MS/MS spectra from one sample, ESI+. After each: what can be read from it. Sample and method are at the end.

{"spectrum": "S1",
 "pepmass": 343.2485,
 "ions": [[84.081, 3, "C5H10N+"], [230.154, 6, "C15H20NO+ (loss of C5H11N3)"], [242.154, 13, "C16H20NO+ (loss of C4H11N3)"], [243.158, 2], [283.217, 5, "C19H27N2+ (loss of CH4N2O)"], [284.201, 33, "C19H26NO+ (loss of CH5N3)"], [285.205, 6], [286.214, 3], [313.227, 2], [326.222, 12, "C20H28N3O+ (loss of NH3)"], [327.224, 5], [341.161, 5], [341.224, 16], [343.248, 100, "C20H31N4O+ precursor"]]}
Call: Likely formula C20H30N4O ([M+H]+, ion C20H31N4O+). It comes off at 7.2 min.

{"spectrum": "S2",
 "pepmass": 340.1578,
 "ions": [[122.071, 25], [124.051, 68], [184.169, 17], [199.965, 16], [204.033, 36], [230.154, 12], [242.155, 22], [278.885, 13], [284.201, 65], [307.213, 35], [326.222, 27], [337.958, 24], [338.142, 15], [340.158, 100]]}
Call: Low-mass fragments fit 124.051 C5H6N3O+, 122.071 C6H8N3+. It comes off at 7.2 min.

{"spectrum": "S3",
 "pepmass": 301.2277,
 "ions": [[72.081, 17, "C4H10N+"], [96.045, 1, "C5H6NO+"], [107.086, 1, "C8H11+ (loss of C11H18N2O)"], [135.117, 2, "C10H15+ (loss of C9H14N2O)"], [137.132, 1, "C10H17+ (loss of C9H12N2O)"], [150.091, 8, "C9H12NO+ (loss of C10H17N)"], [151.088, 2], [165.102, 6, "C9H13N2O+ (loss of C10H16)"], [232.169, 3, "C15H22NO+ (loss of C4H7N)"], [244.169, 7, "C16H22NO+ (loss of C3H7N)"], [286.216, 15], [287.220, 1], [299.212, 1], [301.227, 100, "C19H29N2O+ precursor"]]}
Call: Best ion formula, uncertain: C19H29N2O+. This scan alone may not settle the call. It comes off at 7.2 min.

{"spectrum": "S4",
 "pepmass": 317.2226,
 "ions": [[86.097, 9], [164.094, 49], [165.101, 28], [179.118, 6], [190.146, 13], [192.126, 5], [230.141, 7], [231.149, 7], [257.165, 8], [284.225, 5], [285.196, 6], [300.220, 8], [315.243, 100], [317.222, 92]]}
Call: The ion is C19H29N2O2+. Another ion of the same compound would help confirm this. It comes off at 7.3 min.

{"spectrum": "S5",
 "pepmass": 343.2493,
 "ions": [[108.082, 2, "C7H10N+"], [230.154, 6, "C15H20NO+ (loss of C5H11N3)"], [242.154, 14, "C16H20NO+ (loss of C4H11N3)"], [243.157, 3], [281.202, 3, "C19H25N2+ (loss of CH6N2O)"], [283.217, 5, "C19H27N2+ (loss of CH4N2O)"], [284.201, 33, "C19H26NO+ (loss of CH5N3)"], [285.204, 8], [313.227, 2], [326.222, 14, "C20H28N3O+ (loss of NH3)"], [327.223, 4], [341.161, 4], [341.224, 13], [343.249, 100, "C20H31N4O+ precursor"]]}
Call: Likely formula C20H30N4O ([M+H]+, ion C20H31N4O+). It comes off at 7.3 min.

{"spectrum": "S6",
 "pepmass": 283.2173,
 "ions": [[149.107, 6, "C9H13N2+ (loss of C10H14)"], [150.115, 4, "C9H14N2+•"], [176.131, 2, "C11H16N2+•"], [177.138, 3, "C11H17N2+ (loss of C8H10)"], [188.130, 5], [190.145, 4, "C12H18N2+•"], [191.154, 5, "C12H19N2+ (loss of C7H8)"], [240.162, 4, "C16H20N2+•"], [253.169, 7, "C17H21N2+ (loss of C2H6)"], [255.186, 2, "C17H23N2+ (loss of C2H4)"], [267.185, 5, "C18H23N2+ (loss of CH4)"], [268.192, 8], [269.195, 2], [283.217, 100, "C19H27N2+ precursor"]]}
Call: The ion is C19H27N2+. It comes off at 7.3 min.

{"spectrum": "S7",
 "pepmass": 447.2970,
 "ions": [[70.066, 4], [213.127, 5, "C15H17O+"], [230.154, 12, "C15H20NO+"], [232.169, 3], [282.185, 3], [284.201, 23, "C19H26NO+ (loss of C5H13N3O3)"], [285.205, 5], [327.206, 28, "C20H27N2O2+ (loss of C4H12N2O2)"], [328.191, 28, "C20H26NO3+ (loss of C4H13N3O)"], [329.194, 6], [415.270, 100, "C23H35N4O3+ (loss of CH4O)"], [416.273, 27], [417.276, 4], [447.296, 13, "C24H39N4O4+ precursor"]]}
Call: Likely formula C24H38N4O4 ([M+H]+, ion C24H39N4O4+). Likely class: Prenol lipids. It comes off at 7.3 min.

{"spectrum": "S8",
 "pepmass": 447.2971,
 "ions": [[70.066, 4, "C4H8N+"], [213.126, 5], [230.154, 11, "C15H20NO+"], [232.169, 3], [282.186, 3], [284.201, 24, "C19H26NO+ (loss of C5H13N3O3)"], [285.204, 6], [327.207, 25, "C20H27N2O2+ (loss of C4H12N2O2)"], [328.191, 26, "C20H26NO3+ (loss of C4H13N3O)"], [329.194, 6], [415.270, 100, "C23H35N4O3+ (loss of CH4O)"], [416.273, 27], [417.276, 3], [447.296, 13, "C24H39N4O4+ precursor"]]}
Call: Likely formula C24H38N4O4 ([M+H]+, ion C24H39N4O4+). Likely class: Prenol lipids. It comes off at 7.3 min.

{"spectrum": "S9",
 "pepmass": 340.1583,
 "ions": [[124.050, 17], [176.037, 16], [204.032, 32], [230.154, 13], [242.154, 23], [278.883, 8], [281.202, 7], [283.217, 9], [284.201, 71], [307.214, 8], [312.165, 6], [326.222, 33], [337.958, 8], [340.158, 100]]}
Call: Low-mass fragments fit 124.050 C5H6N3O+. It comes off at 7.3 min.

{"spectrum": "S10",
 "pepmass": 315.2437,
 "ions": [[84.081, 4, "C5H10N+"], [86.097, 9, "C5H12N+"], [164.095, 12, "C9H12N2O+•"], [165.102, 6, "C9H13N2O+ (loss of C11H18)"], [179.118, 5, "C10H15N2O+ (loss of C10H16)"], [190.147, 3, "C12H18N2+•"], [191.118, 1, "C11H15N2O+ (loss of C9H16)"], [192.127, 2], [230.144, 2], [257.164, 2], [285.197, 2, "C18H25N2O+ (loss of C2H6)"], [300.220, 2, "C19H28N2O+•"], [313.226, 2], [315.243, 100, "C20H31N2O+ precursor"]]}
Call: Best ion formula, uncertain: C20H31N2O+. It comes off at 7.3 min.

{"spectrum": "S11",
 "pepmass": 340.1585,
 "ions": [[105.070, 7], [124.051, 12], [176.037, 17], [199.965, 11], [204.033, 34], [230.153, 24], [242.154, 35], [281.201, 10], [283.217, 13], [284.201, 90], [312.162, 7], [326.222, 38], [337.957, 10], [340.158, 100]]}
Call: Low-mass fragments fit 124.051 C5H6N3O+, 105.070 C8H9+. It comes off at 7.3 min.

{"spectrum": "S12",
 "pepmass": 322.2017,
 "ions": [[121.101, 10, "C9H13+"], [136.125, 10], [138.055, 39, "C7H8NO2+ (loss of C11H20O2)"], [148.076, 7, "C9H10NO+ (loss of C9H18O3)"], [163.099, 14, "C10H13NO+•"], [166.086, 20, "C9H12NO2+ (loss of C9H16O2)"], [169.073, 16, "C8H11NO3+•"], [242.154, 18, "C16H20NO+ (loss of C2H8O3)"], [273.172, 13, "C17H23NO2+•"], [274.179, 12], [288.160, 9, "C17H22NO3+ (loss of CH6O)"], [289.204, 18], [320.185, 9], [322.201, 100, "C18H28NO4+ precursor"]]}
Call: Best ion formula, uncertain: C18H28NO4+. It comes off at 7.3 min.

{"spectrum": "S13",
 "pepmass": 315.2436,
 "ions": [[84.081, 4, "C5H10N+"], [86.097, 7, "C5H12N+"], [164.095, 16, "C9H12N2O+•"], [165.101, 10, "C9H13N2O+ (loss of C11H18)"], [179.117, 7, "C10H15N2O+ (loss of C10H16)"], [190.146, 5, "C12H18N2+•"], [192.125, 3, "C11H16N2O+•"], [244.169, 4, "C16H22NO+ (loss of C4H9N)"], [257.165, 3, "C16H21N2O+ (loss of C4H10)"], [300.226, 4], [313.099, 3], [315.243, 100, "C20H31N2O+ precursor"]]}
Call: Best ion formula, uncertain: C20H31N2O+. It comes off at 7.3 min.

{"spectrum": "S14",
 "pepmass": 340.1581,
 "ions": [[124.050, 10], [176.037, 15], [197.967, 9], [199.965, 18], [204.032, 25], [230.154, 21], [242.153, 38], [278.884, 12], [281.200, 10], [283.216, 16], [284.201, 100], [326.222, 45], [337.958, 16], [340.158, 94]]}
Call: Low-mass fragments fit 124.050 C5H6N3O+. It comes off at 7.3 min.

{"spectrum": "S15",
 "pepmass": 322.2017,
 "ions": [[121.101, 11, "C9H13+"], [136.125, 11], [138.055, 38, "C7H8NO2+ (loss of C11H20O2)"], [163.099, 11, "C10H13NO+•"], [166.086, 22, "C9H12NO2+ (loss of C9H16O2)"], [169.073, 19, "C8H11NO3+•"], [183.124, 8], [242.154, 19, "C16H20NO+ (loss of C2H8O3)"], [273.173, 12, "C17H23NO2+•"], [274.179, 9, "C17H24NO2+ (loss of CH4O2)"], [288.159, 19, "C17H22NO3+ (loss of CH6O)"], [289.204, 16], [320.185, 10], [322.201, 100, "C18H28NO4+ precursor"]]}
Call: Best ion formula, uncertain: C18H28NO4+. It comes off at 7.4 min.

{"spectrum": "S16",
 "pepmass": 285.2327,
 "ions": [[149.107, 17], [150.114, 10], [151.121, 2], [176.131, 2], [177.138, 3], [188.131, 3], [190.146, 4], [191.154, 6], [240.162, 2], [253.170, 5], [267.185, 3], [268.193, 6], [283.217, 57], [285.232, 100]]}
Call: Likely formula C19H28N2 ([M+H]+, ion C19H29N2+). It comes off at 7.4 min.

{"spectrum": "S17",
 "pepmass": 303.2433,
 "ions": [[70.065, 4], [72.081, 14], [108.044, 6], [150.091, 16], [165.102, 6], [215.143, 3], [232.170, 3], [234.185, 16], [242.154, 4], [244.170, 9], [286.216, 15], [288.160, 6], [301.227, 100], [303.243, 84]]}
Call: Best ion formula, uncertain: C19H31N2O+. It comes off at 7.4 min.

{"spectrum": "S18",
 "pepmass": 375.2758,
 "ions": [[114.103, 3, "C5H12N3+"], [230.154, 11, "C15H20NO+ (loss of C6H15N3O)"], [242.154, 13, "C16H20NO+ (loss of C5H15N3O)"], [281.202, 5, "C19H25N2+ (loss of C2H10N2O2)"], [283.218, 7, "C19H27N2+ (loss of C2H8N2O2)"], [284.201, 53, "C19H26NO+ (loss of C2H9N3O)"], [285.205, 12], [314.176, 4], [326.223, 28, "C20H28N3O+ (loss of CH7NO)"], [327.217, 5, "C19H27N4O+ (loss of C2H8O)"], [343.249, 62, "C20H31N4O+ (loss of CH4O)"], [344.252, 11], [373.249, 16], [375.275, 100, "C21H35N4O2+ precursor"]]}
Call: Likely formula C21H34N4O2 ([M+H]+, ion C21H35N4O2+). It comes off at 7.4 min.

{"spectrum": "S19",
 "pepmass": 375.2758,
 "ions": [[114.103, 4, "C5H12N3+"], [230.154, 13, "C15H20NO+ (loss of C6H15N3O)"], [242.154, 15, "C16H20NO+ (loss of C5H15N3O)"], [243.157, 3], [281.201, 6, "C19H25N2+ (loss of C2H10N2O2)"], [283.216, 10, "C19H27N2+ (loss of C2H8N2O2)"], [284.201, 68, "C19H26NO+ (loss of C2H9N3O)"], [285.204, 15], [326.223, 34, "C20H28N3O+ (loss of CH7NO)"], [327.219, 7, "C19H27N4O+ (loss of C2H8O)"], [343.249, 61, "C20H31N4O+ (loss of CH4O)"], [344.252, 14], [373.248, 11], [375.275, 100, "C21H35N4O2+ precursor"]]}
Call: Likely formula C21H34N4O2 ([M+H]+, ion C21H35N4O2+). It comes off at 7.4 min.

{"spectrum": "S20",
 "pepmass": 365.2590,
 "ions": [[150.091, 26, "C9H12NO+"], [242.154, 17, "C16H20NO+ (loss of C8H13N)"], [244.170, 22, "C16H22NO+ (loss of C8H11N)"], [258.222, 10, "C18H28N+ (loss of C6H5NO)"], [270.185, 96, "C18H24NO+ (loss of C6H9N)"], [271.189, 10], [278.884, 15], [286.216, 45, "C19H28NO+ (loss of C5H5N)"], [287.219, 11], [317.201, 15, "C22H25N2+ (loss of C2H8O)"], [332.224, 11, "C23H28N2+•"], [334.183, 100], [363.243, 39], [365.258, 83, "C24H33N2O+ precursor"]]}
Call: Best ion formula, uncertain: C24H33N2O+. It comes off at 7.4 min.

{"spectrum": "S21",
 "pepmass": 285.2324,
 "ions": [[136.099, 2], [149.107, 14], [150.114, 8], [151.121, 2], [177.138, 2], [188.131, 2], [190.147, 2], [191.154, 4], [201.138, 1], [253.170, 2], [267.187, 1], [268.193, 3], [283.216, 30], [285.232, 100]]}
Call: Likely formula C19H28N2 ([M+H]+, ion C19H29N2+). It comes off at 7.5 min.

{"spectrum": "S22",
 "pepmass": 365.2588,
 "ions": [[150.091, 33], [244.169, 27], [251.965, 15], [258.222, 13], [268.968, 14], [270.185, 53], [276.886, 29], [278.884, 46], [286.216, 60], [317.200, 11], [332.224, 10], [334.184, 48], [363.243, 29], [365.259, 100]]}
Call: Best ion formula, uncertain: C24H33N2O+. It comes off at 7.5 min.

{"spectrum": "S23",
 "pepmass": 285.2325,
 "ions": [[135.117, 1, "C10H15+ (loss of C9H14N2)"], [136.099, 1], [149.107, 14, "C9H13N2+ (loss of C10H16)"], [150.114, 8, "C9H14N2+•"], [151.121, 2], [177.139, 1, "C11H17N2+ (loss of C8H12)"], [191.154, 4, "C12H19N2+ (loss of C7H10)"], [201.138, 2, "C13H17N2+ (loss of C6H12)"], [216.161, 1], [253.170, 2], [268.193, 1], [270.208, 1], [283.217, 14], [285.232, 100, "C19H29N2+ precursor"]]}
Call: Likely formula C19H28N2 ([M+H]+, ion C19H29N2+). It comes off at 7.5 min.

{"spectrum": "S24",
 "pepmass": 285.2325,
 "ions": [[93.070, 3, "C7H9+ (loss of C12H20N2)"], [105.070, 3, "C8H9+ (loss of C11H20N2)"], [107.086, 3, "C8H11+ (loss of C11H18N2)"], [135.116, 5, "C10H15+ (loss of C9H14N2)"], [139.076, 2], [149.107, 14, "C9H13N2+ (loss of C10H16)"], [150.114, 8, "C9H14N2+•"], [191.154, 4, "C12H19N2+ (loss of C7H10)"], [201.138, 2, "C13H17N2+ (loss of C6H12)"], [242.154, 5], [253.170, 2], [268.192, 2], [283.216, 22], [285.232, 100, "C19H29N2+ precursor"]]}
Call: Likely formula C19H28N2 ([M+H]+, ion C19H29N2+). It comes off at 7.5 min.

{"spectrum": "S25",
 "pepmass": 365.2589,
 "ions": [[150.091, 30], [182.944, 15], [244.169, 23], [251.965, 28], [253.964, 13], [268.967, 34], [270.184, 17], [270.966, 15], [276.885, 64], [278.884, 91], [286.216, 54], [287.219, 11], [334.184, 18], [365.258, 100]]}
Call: Best ion formula, uncertain: C24H33N2O+. This scan alone may not settle the call. Much of the strong signal is not assigned to this ion. It comes off at 7.5 min.

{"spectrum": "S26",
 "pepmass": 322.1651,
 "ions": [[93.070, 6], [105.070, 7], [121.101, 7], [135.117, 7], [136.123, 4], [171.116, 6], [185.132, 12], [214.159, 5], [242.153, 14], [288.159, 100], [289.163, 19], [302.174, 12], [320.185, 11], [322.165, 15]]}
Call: Best ion formula, uncertain: C17H24NO5+. It comes off at 7.5 min.

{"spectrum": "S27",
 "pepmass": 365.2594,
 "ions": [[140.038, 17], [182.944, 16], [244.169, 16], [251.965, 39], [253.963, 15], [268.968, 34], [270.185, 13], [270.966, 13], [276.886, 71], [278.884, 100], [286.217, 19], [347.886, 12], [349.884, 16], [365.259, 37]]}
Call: Best ion formula, uncertain: C24H33N2O+. This scan alone may not settle the call. Much of the strong signal is not assigned to this ion. It comes off at 7.5 min.

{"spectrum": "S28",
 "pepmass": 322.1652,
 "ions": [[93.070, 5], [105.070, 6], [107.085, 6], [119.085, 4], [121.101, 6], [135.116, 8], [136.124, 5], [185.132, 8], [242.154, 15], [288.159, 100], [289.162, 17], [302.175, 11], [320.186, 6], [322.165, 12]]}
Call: Best ion formula, uncertain: C17H24NO5+. It comes off at 7.5 min.

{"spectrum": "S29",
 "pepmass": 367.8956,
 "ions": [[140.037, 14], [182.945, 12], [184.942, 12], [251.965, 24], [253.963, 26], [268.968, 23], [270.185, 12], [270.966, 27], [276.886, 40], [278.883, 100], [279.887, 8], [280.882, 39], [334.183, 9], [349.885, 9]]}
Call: Likely inorganic or metal-containing ion. It comes off at 7.6 min.

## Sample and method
Organism or sample type: Verongula (sponge)
Study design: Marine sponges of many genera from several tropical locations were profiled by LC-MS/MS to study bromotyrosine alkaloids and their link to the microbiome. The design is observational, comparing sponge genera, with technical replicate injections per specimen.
Extract: dichloromethane-methanol (1:1)
Material: frozen sponge tissue
Method: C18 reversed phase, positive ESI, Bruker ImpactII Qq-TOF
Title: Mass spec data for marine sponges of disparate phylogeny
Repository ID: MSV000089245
